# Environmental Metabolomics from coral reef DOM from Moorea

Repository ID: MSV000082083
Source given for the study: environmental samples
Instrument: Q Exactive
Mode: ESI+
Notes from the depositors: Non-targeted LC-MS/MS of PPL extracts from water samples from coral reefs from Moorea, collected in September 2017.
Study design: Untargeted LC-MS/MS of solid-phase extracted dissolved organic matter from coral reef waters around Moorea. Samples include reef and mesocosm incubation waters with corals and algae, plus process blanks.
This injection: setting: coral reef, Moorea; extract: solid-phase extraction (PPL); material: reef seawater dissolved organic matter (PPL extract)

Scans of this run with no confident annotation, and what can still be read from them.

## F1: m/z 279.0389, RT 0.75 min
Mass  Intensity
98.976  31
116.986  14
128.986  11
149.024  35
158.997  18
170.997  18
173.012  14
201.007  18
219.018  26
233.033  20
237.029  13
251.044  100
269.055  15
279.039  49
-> Likely calcium adduct ion: CaC8H15O8+. Confidence 0.87.

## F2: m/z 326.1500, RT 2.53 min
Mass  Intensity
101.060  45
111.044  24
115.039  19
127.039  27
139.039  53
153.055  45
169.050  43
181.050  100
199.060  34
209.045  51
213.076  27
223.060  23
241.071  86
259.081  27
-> Fragments with one fitting formula: 153.055 C8H9O3+, 139.039 C7H7O3+, 127.039 C6H7O3+, 115.039 C5H7O3+, 111.044 C6H7O2+, 101.060 C5H9O2+. No formula scored well. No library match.

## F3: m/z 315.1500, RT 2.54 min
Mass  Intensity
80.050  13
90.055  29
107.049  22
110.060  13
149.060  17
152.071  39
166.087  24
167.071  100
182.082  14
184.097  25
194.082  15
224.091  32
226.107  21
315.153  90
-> Fragments with one fitting formula: 166.087 C9H12NO2+, 152.071 C8H10NO2+, 110.060 C6H8NO+, 107.049 C7H7O+, 90.055 C3H8NO2+, 80.050 C5H6N+. No formula scored well. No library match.

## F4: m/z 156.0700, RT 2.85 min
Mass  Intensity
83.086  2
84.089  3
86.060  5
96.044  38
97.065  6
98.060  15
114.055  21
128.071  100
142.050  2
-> No formula scored well. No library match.

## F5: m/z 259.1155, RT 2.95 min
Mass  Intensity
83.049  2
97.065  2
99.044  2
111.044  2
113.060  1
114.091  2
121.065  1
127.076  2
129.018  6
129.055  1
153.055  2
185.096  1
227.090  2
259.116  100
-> Precursor loses CH4O to 227.090. Fragments with one fitting formula: 121.065 C8H9O+, 114.091 C6H12NO+, 97.065 C6H9O+, 83.049 C5H7O+. No formula scored well. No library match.

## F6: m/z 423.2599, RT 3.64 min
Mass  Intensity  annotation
79.054  38  C6H7+
81.070  50  C6H9+
85.065  100  C5H9O+
93.070  36  C7H9+
95.086  62  C7H11+
107.086  80  C8H11+
125.096  53  C8H13O+
127.039  37  C6H7O3+
131.086  74  C10H11+
143.107  52  C8H15O2+
159.081  35  C11H11O+
191.107  82  C12H15O2+
209.117  35  C12H17O3+
351.217  49  C20H31O5+ (loss of H8O4)
-> Best ion formula, uncertain: C20H39O9+. Confidence 0.75.

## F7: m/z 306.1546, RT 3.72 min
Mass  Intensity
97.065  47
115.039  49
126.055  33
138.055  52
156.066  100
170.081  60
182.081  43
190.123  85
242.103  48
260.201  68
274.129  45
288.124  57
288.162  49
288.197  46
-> Precursor loses CH4O to 274.129. Fragments with one fitting formula: 170.081 C8H12NO3+, 156.066 C7H10NO3+, 126.055 C6H8NO2+, 115.039 C5H7O3+, 97.065 C6H9O+. No formula scored well. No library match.

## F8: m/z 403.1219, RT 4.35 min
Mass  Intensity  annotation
81.070  13  C6H9+
97.064  8  C6H9O+
99.080  15  C6H11O+
129.018  48  C5H5O4+
139.002  9
151.075  8  C9H11O2+
157.013  24  C6H5O5+
185.081  29  C9H13O4+
268.171  14
310.217  20
322.133  8
350.129  8
368.140  8
403.120  100  C15H24NaO11+ precursor
-> Ion C15H24NaO11+, likely [M+Na]+ of C15H24O11; structure open. This ion alone may not settle the call. Confidence 0.83.

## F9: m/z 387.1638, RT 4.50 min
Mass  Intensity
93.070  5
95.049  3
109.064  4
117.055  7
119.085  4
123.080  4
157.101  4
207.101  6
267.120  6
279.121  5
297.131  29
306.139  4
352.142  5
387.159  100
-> Precursor loses C6H12O6 to 207.101. Fragments with one fitting formula: 117.055 C5H9O3+, 109.064 C7H9O+, 95.049 C6H7O+, 93.070 C7H9+. No formula scored well. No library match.

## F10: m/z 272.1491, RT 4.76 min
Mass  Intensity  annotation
89.060  36  C4H9O2+
123.068  11  C7H9NO+•
124.076  22  C7H10NO+
138.092  89  C8H12NO+
139.075  20  C8H11O2+
148.076  21  C9H10NO+
152.107  13  C9H14NO+
169.086  14  C9H13O3+
176.071  17  C10H10NO2+ (loss of C3H12O3)
180.102  70  C10H14NO2+ (loss of C3H8O3)
208.097  100  C11H14NO3+ (loss of C2H8O2)
212.128  32  C11H18NO3+ (loss of C2H4O2)
240.123  48  C12H18NO4+ (loss of CH4O)
255.123  14  C13H19O5+ (loss of NH3)
-> Ion C13H22NO5+, likely [M+H]+ of C13H21NO5; structure open. Confidence 0.86.

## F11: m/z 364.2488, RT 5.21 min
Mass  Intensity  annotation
86.060  15  C4H8NO+
105.070  7  C8H9+
123.081  44  C8H11O+
133.101  6  C10H13+
171.117  10  C13H15+
176.107  27  C11H14NO+
180.102  12  C10H14NO2+
192.139  23  C12H18NO+
329.137  7
332.114  9
332.222  10  C20H30NO3+ (loss of CH4O)
346.168  10
347.150  9
364.250  100  C21H34NO4+ precursor
-> Best ion formula, uncertain: C21H34NO4+. Confidence 0.90.

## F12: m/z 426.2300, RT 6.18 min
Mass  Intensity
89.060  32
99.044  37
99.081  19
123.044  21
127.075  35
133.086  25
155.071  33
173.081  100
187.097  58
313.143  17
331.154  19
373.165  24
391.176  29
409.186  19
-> Fragments with one fitting formula: 173.081 C8H13O4+, 155.071 C8H11O3+, 133.086 C6H13O3+, 127.075 C7H11O2+, 123.044 C7H7O2+, 99.081 C6H11O+, 99.044 C5H7O2+, 89.060 C4H9O2+. No formula scored well. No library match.

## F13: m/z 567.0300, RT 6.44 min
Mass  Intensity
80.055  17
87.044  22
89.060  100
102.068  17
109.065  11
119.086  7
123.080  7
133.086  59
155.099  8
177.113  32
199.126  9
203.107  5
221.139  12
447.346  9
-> Fragments with one fitting formula: 133.086 C6H13O3+, 123.080 C8H11O+, 119.086 C9H11+, 109.065 C7H9O+, 89.060 C4H9O2+, 87.044 C4H7O2+. No formula scored well. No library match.

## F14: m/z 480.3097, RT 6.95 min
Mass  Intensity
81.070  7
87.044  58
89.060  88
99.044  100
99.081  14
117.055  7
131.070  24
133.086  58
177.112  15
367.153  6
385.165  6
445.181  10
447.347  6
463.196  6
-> Fragments with one fitting formula: 133.086 C6H13O3+, 131.070 C6H11O3+, 117.055 C5H9O3+, 99.081 C6H11O+, 99.044 C5H7O2+, 89.060 C4H9O2+, 87.044 C4H7O2+, 81.070 C6H9+. Ranked ion formulas (unconfirmed): C23H47NO7P+ (score 0.14, explains 75%). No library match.

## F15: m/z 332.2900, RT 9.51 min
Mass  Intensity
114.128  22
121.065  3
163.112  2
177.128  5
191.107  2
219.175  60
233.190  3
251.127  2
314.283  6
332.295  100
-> Fragments with one fitting formula: 121.065 C8H9O+, 114.128 C7H16N+. No formula scored well. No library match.

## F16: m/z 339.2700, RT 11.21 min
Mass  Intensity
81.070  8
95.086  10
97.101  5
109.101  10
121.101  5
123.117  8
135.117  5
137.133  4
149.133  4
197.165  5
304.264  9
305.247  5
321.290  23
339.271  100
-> Fragments with one fitting formula: 149.133 C11H17+, 137.133 C10H17+, 135.117 C10H15+, 123.117 C9H15+, 121.101 C9H13+, 109.101 C8H13+, 97.101 C7H13+, 95.086 C7H11+, 81.070 C6H9+. No formula scored well. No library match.

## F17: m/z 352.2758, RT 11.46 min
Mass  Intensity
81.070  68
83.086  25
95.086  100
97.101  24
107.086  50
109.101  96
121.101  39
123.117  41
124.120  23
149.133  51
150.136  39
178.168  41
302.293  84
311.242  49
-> Fragments with one fitting formula: 149.133 C11H17+, 123.117 C9H15+, 121.101 C9H13+, 109.101 C8H13+, 107.086 C8H11+, 97.101 C7H13+, 95.086 C7H11+, 83.086 C6H11+, 81.070 C6H9+. No formula scored well. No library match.
